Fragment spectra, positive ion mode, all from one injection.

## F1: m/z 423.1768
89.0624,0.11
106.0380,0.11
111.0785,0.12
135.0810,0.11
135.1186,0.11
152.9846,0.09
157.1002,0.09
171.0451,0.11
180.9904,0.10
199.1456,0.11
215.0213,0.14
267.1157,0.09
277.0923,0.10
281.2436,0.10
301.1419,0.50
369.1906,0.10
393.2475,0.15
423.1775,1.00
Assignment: Best ion formula, uncertain: C23H28NaO6+. It comes off at 450 s.

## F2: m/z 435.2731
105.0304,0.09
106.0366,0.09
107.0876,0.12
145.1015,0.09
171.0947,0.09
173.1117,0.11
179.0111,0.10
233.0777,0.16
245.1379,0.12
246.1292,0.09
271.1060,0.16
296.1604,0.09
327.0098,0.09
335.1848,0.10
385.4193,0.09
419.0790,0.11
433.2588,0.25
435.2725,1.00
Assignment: Fragments with one fitting formula: 145.1015 C11H13+. It comes off at 317 s.

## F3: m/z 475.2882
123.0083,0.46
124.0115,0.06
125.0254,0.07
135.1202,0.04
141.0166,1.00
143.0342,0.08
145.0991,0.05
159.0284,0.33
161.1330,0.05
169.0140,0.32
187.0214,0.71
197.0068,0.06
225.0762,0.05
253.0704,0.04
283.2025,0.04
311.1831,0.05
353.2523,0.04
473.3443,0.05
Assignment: Ion C24H43O9+, likely [M+H]+ of C24H42O9; structure open. Much of the strong signal is not assigned to this ion. It comes off at 481 s.

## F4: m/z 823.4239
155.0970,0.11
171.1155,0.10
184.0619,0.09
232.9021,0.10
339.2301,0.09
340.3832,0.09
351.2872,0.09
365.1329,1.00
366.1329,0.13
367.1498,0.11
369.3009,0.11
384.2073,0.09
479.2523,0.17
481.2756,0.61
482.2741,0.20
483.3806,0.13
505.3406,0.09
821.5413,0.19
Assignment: Fragments with one fitting formula: 171.1155 C13H15+. It comes off at 517 s.

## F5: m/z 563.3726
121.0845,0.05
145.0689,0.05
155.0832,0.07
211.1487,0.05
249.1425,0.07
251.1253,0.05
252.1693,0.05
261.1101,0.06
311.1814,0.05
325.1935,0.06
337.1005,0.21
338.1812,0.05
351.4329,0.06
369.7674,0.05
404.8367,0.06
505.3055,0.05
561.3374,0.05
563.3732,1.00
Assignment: Unassigned. It comes off at 317 s.

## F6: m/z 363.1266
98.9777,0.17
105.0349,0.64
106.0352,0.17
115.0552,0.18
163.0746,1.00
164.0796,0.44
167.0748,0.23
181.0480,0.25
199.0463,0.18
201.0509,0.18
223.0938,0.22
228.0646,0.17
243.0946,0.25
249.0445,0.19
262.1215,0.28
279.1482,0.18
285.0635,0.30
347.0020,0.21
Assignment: Unassigned. It comes off at 248 s.

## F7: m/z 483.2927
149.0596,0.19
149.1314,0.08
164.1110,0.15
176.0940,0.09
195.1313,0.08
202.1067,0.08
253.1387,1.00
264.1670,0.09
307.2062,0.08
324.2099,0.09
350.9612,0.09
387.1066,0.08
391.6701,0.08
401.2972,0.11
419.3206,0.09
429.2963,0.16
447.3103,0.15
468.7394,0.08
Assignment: Fragments with one fitting formula: 149.1314 C11H17+. It comes off at 399 s.

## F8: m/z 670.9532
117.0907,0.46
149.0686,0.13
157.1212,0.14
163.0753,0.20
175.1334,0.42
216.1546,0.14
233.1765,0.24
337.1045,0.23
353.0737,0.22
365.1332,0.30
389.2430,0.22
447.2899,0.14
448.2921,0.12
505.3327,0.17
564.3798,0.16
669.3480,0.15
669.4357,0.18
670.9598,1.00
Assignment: Fragments with one fitting formula: 117.0907 C6H13O2+. It comes off at 527 s.

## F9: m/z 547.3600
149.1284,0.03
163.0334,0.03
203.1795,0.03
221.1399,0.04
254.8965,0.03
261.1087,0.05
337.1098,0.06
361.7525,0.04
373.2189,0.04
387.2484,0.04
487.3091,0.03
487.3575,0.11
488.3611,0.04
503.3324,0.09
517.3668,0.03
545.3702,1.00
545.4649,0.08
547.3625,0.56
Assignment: Best ion formula, uncertain: C27H56KO8+. This ion alone may not settle the call. It comes off at 465 s.

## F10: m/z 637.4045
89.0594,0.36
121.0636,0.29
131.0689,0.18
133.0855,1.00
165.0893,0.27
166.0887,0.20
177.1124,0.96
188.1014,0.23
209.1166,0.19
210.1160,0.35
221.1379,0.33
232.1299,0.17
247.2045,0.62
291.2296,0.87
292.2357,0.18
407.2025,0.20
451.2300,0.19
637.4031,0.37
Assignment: Fragments with one fitting formula: 133.0855 C6H13O3+, 89.0594 C4H9O2+. It comes off at 421 s.

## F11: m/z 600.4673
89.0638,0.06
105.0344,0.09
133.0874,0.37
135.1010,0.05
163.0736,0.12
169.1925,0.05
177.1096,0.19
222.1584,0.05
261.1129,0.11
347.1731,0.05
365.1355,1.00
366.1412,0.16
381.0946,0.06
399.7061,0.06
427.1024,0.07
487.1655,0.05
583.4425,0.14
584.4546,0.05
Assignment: The ion is C30H66NO10+. Much of the strong signal is not assigned to this ion. It comes off at 428 s.

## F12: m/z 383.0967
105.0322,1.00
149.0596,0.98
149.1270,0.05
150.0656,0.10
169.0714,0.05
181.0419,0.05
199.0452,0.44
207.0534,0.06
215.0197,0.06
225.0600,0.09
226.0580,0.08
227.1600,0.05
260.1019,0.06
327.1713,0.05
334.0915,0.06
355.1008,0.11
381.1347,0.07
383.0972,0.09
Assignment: Ranked ion formulas (unconfirmed): C18H15N4O6+, score 0.09. Precursor loses CO to 355.1008. It comes off at 388 s.

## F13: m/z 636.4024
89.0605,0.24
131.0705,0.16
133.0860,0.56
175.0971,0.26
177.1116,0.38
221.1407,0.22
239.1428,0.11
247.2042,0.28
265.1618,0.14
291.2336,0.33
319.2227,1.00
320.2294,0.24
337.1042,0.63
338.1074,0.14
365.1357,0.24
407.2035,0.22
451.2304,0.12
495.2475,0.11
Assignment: Fragments with one fitting formula: 133.0860 C6H13O3+, 131.0705 C6H11O3+. It comes off at 407 s.

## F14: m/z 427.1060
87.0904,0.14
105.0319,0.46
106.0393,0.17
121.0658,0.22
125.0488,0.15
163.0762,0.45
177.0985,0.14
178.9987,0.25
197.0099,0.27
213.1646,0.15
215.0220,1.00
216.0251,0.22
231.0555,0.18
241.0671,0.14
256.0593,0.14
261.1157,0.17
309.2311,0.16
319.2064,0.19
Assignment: Ranked ion formulas (unconfirmed): C20H19N4O5S+, score 0.10. Fragments with one fitting formula: 106.0393 C5H4N3+. It comes off at 431 s.

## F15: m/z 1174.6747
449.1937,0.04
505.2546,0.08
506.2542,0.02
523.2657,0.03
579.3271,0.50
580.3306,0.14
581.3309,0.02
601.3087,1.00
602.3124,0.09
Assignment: Best ion formula, uncertain: C56H106NO20P2+. This ion alone may not settle the call. Much of the strong signal is not assigned to this ion. It comes off at 514 s.

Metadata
Species: Homo sapiens
MS platform: maXis
Study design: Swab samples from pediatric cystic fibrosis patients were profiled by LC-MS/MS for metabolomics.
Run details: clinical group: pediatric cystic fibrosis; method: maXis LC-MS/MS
Project: Pediatric CF samples
Accession: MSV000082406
